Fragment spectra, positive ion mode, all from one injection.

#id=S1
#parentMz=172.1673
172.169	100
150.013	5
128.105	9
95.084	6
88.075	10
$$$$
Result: Tentative composition C10H22NO+. A better scan would help confirm this. Confidence 0.77. Observed at 4.8 min.
Peak formulas, by exact mass: m/z 88.075 C4H10NO+ (loss of C6H12) | m/z 95.084 C7H11+ (loss of C3H11NO) | m/z 128.105 C7H14NO+ (loss of C3H8) | m/z 172.169 C10H22NO+ precursor
Candidates for C10H21NO [M+H]+, with the chance of each: WS-23, CNC(=O)C(C)(C(C)C)C(C)C, p=0.20 | other, p=0.80

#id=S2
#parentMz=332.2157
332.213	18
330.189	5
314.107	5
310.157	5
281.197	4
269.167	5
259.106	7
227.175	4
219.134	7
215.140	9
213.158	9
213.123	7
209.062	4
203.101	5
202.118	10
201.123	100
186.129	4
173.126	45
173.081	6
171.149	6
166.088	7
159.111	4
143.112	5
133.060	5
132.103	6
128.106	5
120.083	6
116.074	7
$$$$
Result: Tentative composition C15H30N3O5+. This ion alone may not settle the call. Confidence 0.55. Observed at 2.5 min.
Peak formulas, by exact mass: m/z 128.106 C7H14NO+ | m/z 132.103 C6H14NO2+ | m/z 133.060 C4H9N2O3+ | m/z 159.111 C7H15N2O2+ | m/z 166.088 C9H12NO2+ | m/z 171.149 C9H19N2O+ | m/z 173.081 C8H13O4+ | m/z 173.126 C8H17N2O2+ | m/z 186.129 C13H16N+ | m/z 201.123 C9H17N2O3+ | m/z 202.118 C8H16N3O3+ | m/z 203.101 C8H15N2O4+ | m/z 213.123 C10H17N2O3+ | m/z 213.158 C11H21N2O2+ | m/z 215.140 C10H19N2O3+ | m/z 219.134 C9H19N2O4+ | m/z 227.175 C12H23N2O2+

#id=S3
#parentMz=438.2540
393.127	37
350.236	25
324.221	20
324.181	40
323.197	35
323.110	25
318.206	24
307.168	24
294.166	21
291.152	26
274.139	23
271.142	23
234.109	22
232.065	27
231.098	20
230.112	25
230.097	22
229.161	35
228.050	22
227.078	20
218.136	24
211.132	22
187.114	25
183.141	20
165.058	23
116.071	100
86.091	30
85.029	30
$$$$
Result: Small ions: 116.071 C5H10NO2+, 85.029 C4H5O2+. No formula scored well. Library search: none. Observed at 4.3 min.

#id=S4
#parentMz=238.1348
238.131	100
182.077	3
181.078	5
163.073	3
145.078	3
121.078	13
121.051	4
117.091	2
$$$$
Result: Ranked ion formulas (unconfirmed): C14H21ClN+, score 0.17. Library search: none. Observed at 4.1 min.

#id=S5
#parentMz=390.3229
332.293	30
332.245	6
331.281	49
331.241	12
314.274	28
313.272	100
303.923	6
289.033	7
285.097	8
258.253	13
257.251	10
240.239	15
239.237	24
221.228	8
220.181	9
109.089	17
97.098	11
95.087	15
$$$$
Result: Small ions: 95.087 C7H11+. Ranked ion formulas (unconfirmed): C21H44NO5+, score 0.16. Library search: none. Observed at 7.2 min.

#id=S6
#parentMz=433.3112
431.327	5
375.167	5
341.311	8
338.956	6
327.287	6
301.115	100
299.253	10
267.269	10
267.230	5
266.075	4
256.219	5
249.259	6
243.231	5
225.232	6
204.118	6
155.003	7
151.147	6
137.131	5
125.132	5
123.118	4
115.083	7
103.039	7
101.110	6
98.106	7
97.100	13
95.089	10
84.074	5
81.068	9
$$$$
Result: Small ions: 125.132 C9H17+, 97.100 C7H13+. No formula scored well. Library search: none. Observed at 7.6 min.

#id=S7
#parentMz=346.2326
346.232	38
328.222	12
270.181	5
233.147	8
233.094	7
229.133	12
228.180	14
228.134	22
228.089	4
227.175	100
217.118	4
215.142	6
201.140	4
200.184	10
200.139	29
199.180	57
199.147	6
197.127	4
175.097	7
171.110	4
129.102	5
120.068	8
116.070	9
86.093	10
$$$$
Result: Tentative composition C16H32N3O5+. Confidence 0.81. Observed at 2.0 min.
Peak formulas, by exact mass: m/z 116.070 C5H10NO2+ | m/z 129.102 C6H13N2O+ | m/z 175.097 C8H15O4+ | m/z 197.127 C10H17N2O2+ | m/z 199.147 C15H19+ | m/z 199.180 C11H23N2O+ | m/z 200.139 C9H18N3O2+ | m/z 215.142 C15H19O+ | m/z 217.118 C9H17N2O4+ | m/z 227.175 C12H23N2O2+ | m/z 228.134 C10H18N3O3+ | m/z 229.133 C14H17N2O+ | m/z 233.147 C10H21N2O4+ | m/z 270.181 C13H24N3O3+ (loss of C3H8O2) | m/z 328.222 C16H30N3O4+ (loss of H2O) | m/z 346.232 C16H32N3O5+ precursor
Candidates for C16H31N3O5 [M+H]+, with the chance of each: Ile-Ile-Thr, CCC(C)C(N)C(=O)NC(C(=O)NC(C(=O)O)C(C)O)C(C)CC, p=0.15 | Leu-Leu-Thr, CC(C)CC(N)C(=O)NC(CC(C)C)C(=O)NC(C(=O)O)C(C)O, p=0.09 | Ile-Leu-Thr, CCC(C)C(N)C(=O)NC(CC(C)C)C(=O)NC(C(=O)O)C(C)O, p=0.08 | Leu-Ile-Thr, CCC(C)C(NC(=O)C(N)CC(C)C)C(=O)NC(C(=O)O)C(C)O, p=0.05 | other, p=0.63

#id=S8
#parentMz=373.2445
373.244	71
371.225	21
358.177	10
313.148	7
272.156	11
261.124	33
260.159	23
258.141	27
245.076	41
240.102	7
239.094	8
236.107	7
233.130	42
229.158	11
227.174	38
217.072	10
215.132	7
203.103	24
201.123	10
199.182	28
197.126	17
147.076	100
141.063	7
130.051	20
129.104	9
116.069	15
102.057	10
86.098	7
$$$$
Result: Small ions: 129.104 C6H13N2O+, 116.069 C5H10NO2+. No formula scored well. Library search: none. Observed at 1.4 min.

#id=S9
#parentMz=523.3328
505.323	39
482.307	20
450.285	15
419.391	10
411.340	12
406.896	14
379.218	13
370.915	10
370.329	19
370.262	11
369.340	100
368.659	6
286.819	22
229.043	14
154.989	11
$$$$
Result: Tentative composition C26H52O8P+. This ion alone may not settle the call. Confidence 0.82. Observed at 7.6 min.
Peak formulas, by exact mass: m/z 154.989 C6H4O3P+ | m/z 369.340 C23H45O3+ | m/z 505.323 C26H50O7P+ (loss of H2O)

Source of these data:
Sample origin: Staphylococcus hominis
Acquired on: maXis
Preparation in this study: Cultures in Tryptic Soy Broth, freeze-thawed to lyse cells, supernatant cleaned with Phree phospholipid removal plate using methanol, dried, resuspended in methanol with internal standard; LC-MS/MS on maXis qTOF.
Sample: extract: methanol; medium: Tryptic Soy Broth; setting: healthy human skin isolate; material: bacterial culture supernatant extract
Project: Staphylococcus healthy skin isolates
